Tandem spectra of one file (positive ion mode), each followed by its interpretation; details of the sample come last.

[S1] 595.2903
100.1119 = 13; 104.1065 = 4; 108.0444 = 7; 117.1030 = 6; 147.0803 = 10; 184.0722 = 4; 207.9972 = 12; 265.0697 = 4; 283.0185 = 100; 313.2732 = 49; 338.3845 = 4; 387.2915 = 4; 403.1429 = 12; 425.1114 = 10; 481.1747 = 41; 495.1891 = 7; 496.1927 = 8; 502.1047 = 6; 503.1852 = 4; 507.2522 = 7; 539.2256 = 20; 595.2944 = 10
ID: Small ions: 108.0444 C6H6NO+, 100.1119 C6H14N+. RT 11.2 min.

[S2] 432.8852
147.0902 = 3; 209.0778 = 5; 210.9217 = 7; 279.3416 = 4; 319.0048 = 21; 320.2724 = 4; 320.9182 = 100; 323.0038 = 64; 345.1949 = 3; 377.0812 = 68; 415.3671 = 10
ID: Likely inorganic or metal-containing ion. A better scan would help confirm this. RT 11.3 min.

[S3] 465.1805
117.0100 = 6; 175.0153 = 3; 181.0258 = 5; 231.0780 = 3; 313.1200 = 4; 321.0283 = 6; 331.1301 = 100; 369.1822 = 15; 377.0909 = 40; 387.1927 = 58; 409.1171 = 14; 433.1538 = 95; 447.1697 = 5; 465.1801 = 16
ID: Precursor loses CH4O to 433.1538, C4H8 to 409.1171. Ranked ion formulas (unconfirmed): C20H35O8P2+ (score 0.69, explains 100%). The first would be C20H34O8P2 as [M+H]+. Under C20H35O8P2+: assigned ions: 447.1697 C20H33O7P2+, 433.1538 C19H31O7P2+, 409.1171 C16H27O8P2+, 377.0909 C15H23O7P2+, 369.1822 C19H30O5P+, 321.0283 C11H15O7P2+, 313.1200 C15H22O5P+, 181.0258 C5H10O5P+. RT 11.3 min.

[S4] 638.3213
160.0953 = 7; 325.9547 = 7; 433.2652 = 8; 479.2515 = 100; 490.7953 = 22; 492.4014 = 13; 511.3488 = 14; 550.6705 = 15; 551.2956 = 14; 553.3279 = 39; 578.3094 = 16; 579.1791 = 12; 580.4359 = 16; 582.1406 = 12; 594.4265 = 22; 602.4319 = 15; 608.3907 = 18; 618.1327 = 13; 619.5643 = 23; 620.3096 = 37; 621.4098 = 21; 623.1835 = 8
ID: Precursor loses H2O to 620.3096. Ranked ion formulas (unconfirmed): C29H54NO10P2+ (score 0.28, explains 42%). RT 11.3 min.

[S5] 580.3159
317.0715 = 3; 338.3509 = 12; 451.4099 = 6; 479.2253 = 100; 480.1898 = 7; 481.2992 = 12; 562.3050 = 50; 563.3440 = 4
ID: Precursor loses H2O to 562.3050. Ranked ion formulas (unconfirmed): C36H42N3O4+ (score 0.19, explains 57%). RT 11.5 min.

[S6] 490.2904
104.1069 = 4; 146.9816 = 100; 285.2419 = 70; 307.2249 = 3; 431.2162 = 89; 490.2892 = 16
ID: Tentatively the lipid LPC 14:0 (C22H46NO7P, [M+Na]+). RT 11.6 min.
Peaks: 104.1069 C5H14NO+ | 146.9816 C2H5NaO4P+ | 285.2419 C17H33O3+ | 431.2162 C19H37NaO7P+ loss of C3H9N | 490.2892 precursor

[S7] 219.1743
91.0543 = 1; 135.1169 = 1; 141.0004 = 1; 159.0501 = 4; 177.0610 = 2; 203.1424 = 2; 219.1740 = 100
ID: The ion is C15H23O+. A better scan would help confirm this. RT 11.7 min.

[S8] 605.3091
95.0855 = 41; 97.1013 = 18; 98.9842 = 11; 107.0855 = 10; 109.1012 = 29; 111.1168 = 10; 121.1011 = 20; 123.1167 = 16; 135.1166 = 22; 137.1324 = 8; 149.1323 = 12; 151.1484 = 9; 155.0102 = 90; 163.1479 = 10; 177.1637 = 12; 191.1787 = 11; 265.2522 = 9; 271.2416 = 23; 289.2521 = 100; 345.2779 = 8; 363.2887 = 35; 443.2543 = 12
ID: Ion formula probably C29H50O11P+. RT 11.8 min.
Peaks: 95.0855 C7H11+ | 97.1013 C7H13+ | 98.9842 H4O4P+ | 107.0855 C8H11+ | 109.1012 C8H13+ | 111.1168 C8H15+ | 121.1011 C9H13+ | 123.1167 C9H15+ | 135.1166 C10H15+ | 137.1324 C10H17+ | 149.1323 C11H17+ | 151.1484 C11H19+ | 155.0102 C3H8O5P+ | 163.1479 C12H19+ | 177.1637 C13H21+ | 191.1787 C14H23+ | 265.2522 C18H33O+ | 271.2416 C20H31+ | 289.2521 C20H33O+ | 345.2779 C23H37O2+ | 363.2887 C23H39O3+ | 443.2543 C23H40O6P+

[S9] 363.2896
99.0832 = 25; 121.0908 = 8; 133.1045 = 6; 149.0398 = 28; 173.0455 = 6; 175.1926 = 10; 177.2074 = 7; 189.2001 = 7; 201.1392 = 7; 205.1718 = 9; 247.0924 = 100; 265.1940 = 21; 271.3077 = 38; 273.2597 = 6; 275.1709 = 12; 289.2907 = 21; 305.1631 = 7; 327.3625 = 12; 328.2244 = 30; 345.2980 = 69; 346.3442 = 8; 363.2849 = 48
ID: The ion is C23H39O3+. A better scan would help confirm this. Much of the strong signal is not assigned to this ion. RT 11.9 min.

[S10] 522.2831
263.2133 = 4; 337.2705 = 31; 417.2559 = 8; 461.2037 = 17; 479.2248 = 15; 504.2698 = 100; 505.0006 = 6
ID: The ion is C24H45NO9P+. A better scan would help confirm this. RT 12.1 min.

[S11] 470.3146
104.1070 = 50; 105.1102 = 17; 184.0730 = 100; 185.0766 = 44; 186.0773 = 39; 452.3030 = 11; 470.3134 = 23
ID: Ion formula probably C22H47NO7P+. What was isolated is the M+2 isotope of that ion. RT 12.1 min.

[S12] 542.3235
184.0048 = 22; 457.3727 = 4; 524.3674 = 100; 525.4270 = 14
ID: The ion is C28H49NO7P+. A better scan would help confirm this. Much of the strong signal is not assigned to this ion. RT 12.3 min.

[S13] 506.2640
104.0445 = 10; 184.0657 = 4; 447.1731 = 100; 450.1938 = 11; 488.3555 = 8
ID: The ion is C22H46KNO7P+. A better scan would help confirm this. Much of the strong signal is not assigned to this ion. RT 12.3 min.

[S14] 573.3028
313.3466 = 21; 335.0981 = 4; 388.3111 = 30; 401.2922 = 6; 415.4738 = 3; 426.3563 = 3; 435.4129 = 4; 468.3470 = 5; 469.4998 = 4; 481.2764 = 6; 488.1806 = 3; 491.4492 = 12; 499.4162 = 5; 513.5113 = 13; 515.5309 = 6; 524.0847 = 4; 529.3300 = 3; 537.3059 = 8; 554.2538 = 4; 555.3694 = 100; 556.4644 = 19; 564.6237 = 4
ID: The ion is C25H50O12P+. Another ion of the same compound would help confirm this. Much of the strong signal is not assigned to this ion. RT 12.4 min.

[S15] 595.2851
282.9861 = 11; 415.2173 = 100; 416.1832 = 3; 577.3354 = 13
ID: The ion is C25H49NaO12P+. A better scan would help confirm this. RT 12.4 min.

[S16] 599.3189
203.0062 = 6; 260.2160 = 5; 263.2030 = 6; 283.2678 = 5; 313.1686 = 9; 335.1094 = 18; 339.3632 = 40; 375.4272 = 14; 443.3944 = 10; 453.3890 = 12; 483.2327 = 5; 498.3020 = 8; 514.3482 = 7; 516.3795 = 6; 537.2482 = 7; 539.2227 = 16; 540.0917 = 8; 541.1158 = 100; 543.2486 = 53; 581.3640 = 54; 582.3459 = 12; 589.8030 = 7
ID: Ion formula probably C32H48NaO9+. Much of the strong signal is not assigned to this ion. RT 12.5 min.

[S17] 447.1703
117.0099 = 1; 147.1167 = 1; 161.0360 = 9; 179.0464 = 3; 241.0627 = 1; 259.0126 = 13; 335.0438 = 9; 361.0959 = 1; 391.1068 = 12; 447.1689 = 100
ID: Precursor loses C4H8 to 391.1068. Small ions: 147.1167 C11H15+. Ranked ion formulas (unconfirmed): C20H33O7P2+ (score 0.31, explains 100%). RT 13.2 min.

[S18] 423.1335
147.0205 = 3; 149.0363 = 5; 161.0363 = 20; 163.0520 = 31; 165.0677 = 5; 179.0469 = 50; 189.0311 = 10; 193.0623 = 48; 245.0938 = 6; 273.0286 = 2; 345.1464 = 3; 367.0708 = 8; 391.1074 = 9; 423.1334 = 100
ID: Precursor loses CH4O to 391.1074, C4H8 to 367.0708. Ranked ion formulas (unconfirmed): C17H29O8P2+ (score 0.68, explains 100%); C22H25NaO5P+ (score 0.11, explains 100%). The first would be C17H28O8P2 as [M+H]+. Under C17H29O8P2+: fragment formulas: 391.1074 C16H25O7P2+, 367.0708 C13H21O8P2+, 245.0938 C11H18O4P+, 193.0623 C7H14O4P+, 189.0311 C7H10O4P+, 179.0469 C6H12O4P+, 165.0677 C6H14O3P+, 163.0520 C6H12O3P+, 161.0363 C6H10O3P+, 149.0363 C5H10O3P+, 147.0205 C5H8O3P+. RT 13.3 min.

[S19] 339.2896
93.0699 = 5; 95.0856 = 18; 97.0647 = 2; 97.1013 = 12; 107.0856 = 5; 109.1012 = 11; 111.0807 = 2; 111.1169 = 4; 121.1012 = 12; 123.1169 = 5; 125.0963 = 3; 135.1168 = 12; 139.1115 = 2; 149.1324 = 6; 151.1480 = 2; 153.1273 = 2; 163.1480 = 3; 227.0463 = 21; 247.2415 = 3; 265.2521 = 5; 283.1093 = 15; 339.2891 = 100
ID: The ion is C21H39O3+. RT 13.3 min.
Peaks: 93.0699 C7H9+ | 95.0856 C7H11+ | 97.0647 C6H9O+ | 97.1013 C7H13+ | 107.0856 C8H11+ | 109.1012 C8H13+ | 111.0807 C7H11O+ | 111.1169 C8H15+ | 121.1012 C9H13+ | 123.1169 C9H15+ | 125.0963 C8H13O+ | 135.1168 C10H15+ | 139.1115 C9H15O+ | 149.1324 C11H17+ | 151.1480 C11H19+ | 153.1273 C10H17O+ | 163.1480 C12H19+ | 247.2415 C18H31+ loss of C3H8O3 | 265.2521 C18H33O+ loss of C3H6O2 | 339.2891 precursor

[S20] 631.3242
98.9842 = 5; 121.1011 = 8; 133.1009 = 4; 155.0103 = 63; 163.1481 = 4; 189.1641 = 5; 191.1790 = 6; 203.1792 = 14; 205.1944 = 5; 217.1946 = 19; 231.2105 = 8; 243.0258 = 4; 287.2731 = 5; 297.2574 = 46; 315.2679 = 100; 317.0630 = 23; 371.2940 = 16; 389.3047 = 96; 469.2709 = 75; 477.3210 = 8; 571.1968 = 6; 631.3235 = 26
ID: Tentatively the lipid LPI 22:4 (C31H53O12P, [M+H-H2O]+). RT 13.6 min.
Peaks: 98.9842 H4O4P+ | 121.1011 C9H13+ | 133.1009 C10H13+ | 155.0103 C3H8O5P+ | 163.1481 C12H19+ | 189.1641 C14H21+ | 191.1790 C14H23+ | 203.1792 C15H23+ | 205.1944 C15H25+ | 217.1946 C16H25+ | 231.2105 C17H27+ | 243.0258 C6H12O8P+ | 287.2731 C21H35+ | 297.2574 C22H33+ | 315.2679 C22H35O+ | 317.0630 C9H18O10P+ | 371.2940 C25H39O2+ | 389.3047 C25H41O3+ | 469.2709 C25H42O6P+ | 477.3210 C28H45O6+ | 631.3235 precursor

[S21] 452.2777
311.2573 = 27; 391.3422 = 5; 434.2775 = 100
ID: Ion formula probably C21H43NO7P+. Much of the strong signal is not assigned to this ion. RT 13.7 min.

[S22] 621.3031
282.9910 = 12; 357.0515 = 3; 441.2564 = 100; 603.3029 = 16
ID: The ion is C27H51NaO12P+. A better scan would help confirm this. RT 14.0 min.

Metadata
Source: Homo sapiens
Instrument: LTQ Orbitrap Velos
Treatment: mock infection
Time: 36 h
Method: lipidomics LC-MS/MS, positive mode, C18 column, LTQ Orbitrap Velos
Strain: Calu-3
Material: cultured lung cells, lipid extract
Extract: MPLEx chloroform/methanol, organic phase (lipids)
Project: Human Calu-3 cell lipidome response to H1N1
Keywords: omics, lipidomics, H7N9
Accession: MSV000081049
